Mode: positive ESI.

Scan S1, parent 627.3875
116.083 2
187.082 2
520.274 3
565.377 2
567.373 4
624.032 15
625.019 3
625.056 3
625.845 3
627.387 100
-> Tentative composition C35H56NaO8+. RT = 6.2 min

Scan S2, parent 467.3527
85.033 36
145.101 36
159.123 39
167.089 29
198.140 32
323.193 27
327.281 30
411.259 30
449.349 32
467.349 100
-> Tentative composition C31H47O3+. May be an in-source fragment. Some main peaks are unassigned, so the spectrum may be mixed. RT = 6.2 min

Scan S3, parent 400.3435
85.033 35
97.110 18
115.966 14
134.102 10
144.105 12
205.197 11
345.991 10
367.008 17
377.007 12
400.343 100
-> Tentative composition C23H46NO4+. RT = 6.2 min

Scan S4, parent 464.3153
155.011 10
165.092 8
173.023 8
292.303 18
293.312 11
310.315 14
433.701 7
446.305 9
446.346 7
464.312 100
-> Composition C23H47NO6P+; not identified further. This scan alone may not settle the call. RT = 6.3 min

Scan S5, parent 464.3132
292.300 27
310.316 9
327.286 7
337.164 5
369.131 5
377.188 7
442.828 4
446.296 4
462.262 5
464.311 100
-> Composition C23H47NO6P+; not identified further. This scan alone may not settle the call. RT = 6.3 min

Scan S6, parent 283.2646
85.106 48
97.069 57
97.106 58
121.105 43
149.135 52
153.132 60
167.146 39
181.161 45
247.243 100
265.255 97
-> Composition C18H35O2+; not identified further. This scan alone may not settle the call. Some main peaks are unassigned, so the spectrum may be mixed. RT = 6.3 min

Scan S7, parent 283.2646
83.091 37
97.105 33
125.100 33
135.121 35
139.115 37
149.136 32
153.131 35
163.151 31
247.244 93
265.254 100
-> Likely the lipid FA 18:1 (C18H34O2, [M+H]+). Some main peaks are unassigned, so the spectrum may be mixed. RT = 6.3 min

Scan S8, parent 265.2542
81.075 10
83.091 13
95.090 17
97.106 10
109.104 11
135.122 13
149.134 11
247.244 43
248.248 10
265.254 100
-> Composition C18H33O+; not identified further. This scan alone may not settle the call. RT = 6.3 min

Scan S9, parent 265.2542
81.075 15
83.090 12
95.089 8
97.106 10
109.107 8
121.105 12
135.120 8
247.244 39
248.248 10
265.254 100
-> Composition C18H33O+; not identified further. This scan alone may not settle the call. RT = 6.3 min

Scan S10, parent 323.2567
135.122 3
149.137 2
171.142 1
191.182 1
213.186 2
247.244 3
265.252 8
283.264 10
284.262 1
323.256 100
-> Tentative composition C20H35O3+. This scan alone may not settle the call. (p = 0.89). RT = 6.3 min.
Assigned peaks: 323.256 C20H35O3+ precursor; 265.252 C18H33O+ (loss of C2H2O2); 213.186 C13H25O2+

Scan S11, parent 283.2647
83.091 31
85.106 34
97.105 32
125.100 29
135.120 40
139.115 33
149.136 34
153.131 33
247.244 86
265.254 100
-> Composition C18H35O2+; not identified further. This scan alone may not settle the call. Some main peaks are unassigned, so the spectrum may be mixed. RT = 6.3 min

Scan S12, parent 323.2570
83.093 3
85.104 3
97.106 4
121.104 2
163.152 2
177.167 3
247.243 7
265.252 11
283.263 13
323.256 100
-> Composition C20H35O3+; not identified further. This scan alone may not settle the call. (p = 0.92). RT = 6.3 min.
Assigned peaks: 323.256 C20H35O3+ precursor; 265.252 C18H33O+ (loss of C2H2O2); 247.243 C18H31+ (loss of C2H4O3)
Candidates for C20H34O3 [M+H]+, with the chance of each: oxiren-2-yl (Z)-octadec-9-enoate, CCCCCCCCC=CCCCCCCCC(=O)OC1=CO1: 19%; 3-[(E)-hexadec-1-enyl]oxolane-2,5-dione, CCCCCCCCCCCCCCC=CC1CC(=O)OC1=O: 9%; 3-hexadec-8-enyloxolane-2,5-dione, CCCCCCCC=CCCCCCCCC1CC(=O)OC1=O: 3%; something else: 69%

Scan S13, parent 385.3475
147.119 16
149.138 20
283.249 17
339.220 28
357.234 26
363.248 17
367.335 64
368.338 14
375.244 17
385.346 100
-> Composition C27H45O+; not identified further. Some main peaks are unassigned, so the spectrum may be mixed. RT = 6.3 min

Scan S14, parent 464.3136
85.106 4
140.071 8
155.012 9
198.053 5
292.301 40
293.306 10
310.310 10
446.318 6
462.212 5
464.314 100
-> Tentative composition C23H47NO6P+. (p = 0.83). RT = 6.4 min.
Assigned peaks: 464.314 C23H47NO6P+ precursor; 310.310 C20H40NO+; 292.301 C20H38N+; 140.071 C7H10NO2+

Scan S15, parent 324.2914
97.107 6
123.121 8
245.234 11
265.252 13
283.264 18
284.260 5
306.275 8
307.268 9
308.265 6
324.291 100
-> Tentative composition C20H38NO2+. RT = 6.4 min

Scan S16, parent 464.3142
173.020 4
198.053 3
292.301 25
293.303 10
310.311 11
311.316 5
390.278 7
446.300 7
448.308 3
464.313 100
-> Tentatively the lipid LPE O-18:2 (C23H46NO6P, [M+H]+). (p = 0.58). RT = 6.4 min.
Assigned peaks: 464.313 C23H47NO6P+ precursor; 446.300 C23H45NO5P+ (loss of H2O); 390.278 C20H41NO4P+ (loss of C3H6O2); 310.311 C20H40NO+; 292.301 C20H38N+; 198.053 C5H13NO5P+; 173.020 C3H10O6P+

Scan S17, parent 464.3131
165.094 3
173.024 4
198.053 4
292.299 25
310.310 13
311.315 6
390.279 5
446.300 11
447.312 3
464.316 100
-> Tentatively the lipid LPE O-18:2 (C23H46NO6P, [M+H]+). (p = 0.65). RT = 6.4 min.
Assigned peaks: 464.316 C23H47NO6P+ precursor; 446.300 C23H45NO5P+ (loss of H2O); 390.279 C20H41NO4P+ (loss of C3H6O2); 310.310 C20H40NO+; 292.299 C20H38N+; 198.053 C5H13NO5P+

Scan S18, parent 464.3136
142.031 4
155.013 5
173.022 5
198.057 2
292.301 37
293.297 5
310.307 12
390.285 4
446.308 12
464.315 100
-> Tentatively the lipid LPE O-18:2 (C23H46NO6P, [M+H]+). (p = 0.62). RT = 6.4 min.
Assigned peaks: 464.315 C23H47NO6P+ precursor; 292.301 C20H38N+

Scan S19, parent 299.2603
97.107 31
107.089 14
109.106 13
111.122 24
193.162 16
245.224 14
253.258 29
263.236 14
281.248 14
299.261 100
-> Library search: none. Formula: undetermined. Neutral losses: H2O to 281.248. RT = 6.5 min

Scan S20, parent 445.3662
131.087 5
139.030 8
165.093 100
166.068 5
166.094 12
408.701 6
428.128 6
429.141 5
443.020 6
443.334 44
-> Composition C29H49O3+; not identified further. This scan alone may not settle the call. Some main peaks are unassigned, so the spectrum may be mixed. RT = 6.5 min

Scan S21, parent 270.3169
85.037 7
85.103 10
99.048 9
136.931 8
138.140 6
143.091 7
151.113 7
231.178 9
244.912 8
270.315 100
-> Tentative composition C18H40N+. This scan alone may not settle the call. RT = 6.5 min

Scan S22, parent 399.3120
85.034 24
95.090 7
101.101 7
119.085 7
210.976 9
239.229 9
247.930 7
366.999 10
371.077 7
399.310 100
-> Tentative composition C21H44NaO5+. Another ion of the same compound would help confirm this. RT = 6.6 min

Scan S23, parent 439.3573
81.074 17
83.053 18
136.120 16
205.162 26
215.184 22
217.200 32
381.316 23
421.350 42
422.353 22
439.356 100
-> Composition C30H47O2+; not identified further. Some main peaks are unassigned, so the spectrum may be mixed. RT = 6.6 min

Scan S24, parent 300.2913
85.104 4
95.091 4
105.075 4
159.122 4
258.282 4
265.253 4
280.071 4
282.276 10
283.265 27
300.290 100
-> Composition C18H38NO2+; not identified further. RT = 6.6 min

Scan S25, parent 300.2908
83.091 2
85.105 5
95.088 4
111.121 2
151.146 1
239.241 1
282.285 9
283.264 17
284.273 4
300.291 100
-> Composition C18H38NO2+; not identified further. RT = 6.6 min

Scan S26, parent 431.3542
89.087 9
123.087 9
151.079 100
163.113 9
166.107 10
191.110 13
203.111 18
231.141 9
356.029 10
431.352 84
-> Tentative composition C28H47O3+. This scan alone may not settle the call. Some main peaks are unassigned, so the spectrum may be mixed. RT = 6.6 min

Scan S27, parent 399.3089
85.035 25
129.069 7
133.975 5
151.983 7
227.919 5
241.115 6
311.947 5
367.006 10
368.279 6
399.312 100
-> Tentative composition C21H44NaO5+. Another ion of the same compound would help confirm this. RT = 6.6 min

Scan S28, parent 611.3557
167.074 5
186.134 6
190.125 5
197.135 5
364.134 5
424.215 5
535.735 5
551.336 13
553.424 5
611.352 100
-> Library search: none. Formula: undetermined. Neutral losses: C2H4O2 to 551.336. RT = 6.8 min

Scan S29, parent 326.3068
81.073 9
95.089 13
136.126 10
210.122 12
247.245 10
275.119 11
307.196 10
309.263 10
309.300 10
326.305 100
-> Tentative composition C20H40NO2+. RT = 6.8 min

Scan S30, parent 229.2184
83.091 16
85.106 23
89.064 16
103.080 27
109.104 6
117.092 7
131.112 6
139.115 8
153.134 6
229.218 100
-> Composition C14H29O2+; not identified further. This scan alone may not settle the call. RT = 6.8 min

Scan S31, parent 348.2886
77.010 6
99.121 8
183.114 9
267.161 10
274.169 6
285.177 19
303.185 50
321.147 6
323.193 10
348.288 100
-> Tentative composition C22H38NO2+. This scan alone may not settle the call. RT = 6.8 min

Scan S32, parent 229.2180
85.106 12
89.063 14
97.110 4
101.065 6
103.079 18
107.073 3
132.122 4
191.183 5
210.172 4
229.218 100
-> Composition C14H29O2+; not identified further. This scan alone may not settle the call. RT = 6.8 min

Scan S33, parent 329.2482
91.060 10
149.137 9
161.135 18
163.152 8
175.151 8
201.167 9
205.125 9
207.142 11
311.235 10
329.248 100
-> Composition C22H33O2+; not identified further. RT = 7.0 min

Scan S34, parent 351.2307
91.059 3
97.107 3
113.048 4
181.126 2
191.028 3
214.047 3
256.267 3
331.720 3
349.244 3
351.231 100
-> Composition C22H32NaO2+; not identified further. Another ion of the same compound would help confirm this. RT = 7.0 min

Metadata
Organism: Homo sapiens
MS platform: impact
Clinical group: healthy
Time: day 0
Extract: ethanol-water (9:1)
Material: feces
Method: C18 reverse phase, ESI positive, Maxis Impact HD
Data set: Malawi Legume Study
